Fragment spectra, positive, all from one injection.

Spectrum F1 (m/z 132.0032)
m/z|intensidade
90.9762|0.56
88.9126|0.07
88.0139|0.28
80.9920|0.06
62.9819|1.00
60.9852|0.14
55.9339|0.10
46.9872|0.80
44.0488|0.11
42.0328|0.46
Reads as inorganic or metal-containing ion. RT = 0.5 min

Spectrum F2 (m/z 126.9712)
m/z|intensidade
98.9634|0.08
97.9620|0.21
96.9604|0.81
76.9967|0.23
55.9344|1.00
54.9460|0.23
Reads as inorganic or metal-containing ion. RT = 0.5 min

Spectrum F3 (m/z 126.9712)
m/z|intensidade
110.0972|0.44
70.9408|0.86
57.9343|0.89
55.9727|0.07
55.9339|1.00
Reads as inorganic or metal-containing ion. RT = 0.5 min

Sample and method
Organism or sample type: Aspergillus section Flavi
Acquired on: Agilent Quadrupole Time-of-Flight LC/MS
Time: 7 days
Medium: Czapek yeast agar (CYA)
Extract: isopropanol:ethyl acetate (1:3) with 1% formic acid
Material: agar culture plugs
Dataset: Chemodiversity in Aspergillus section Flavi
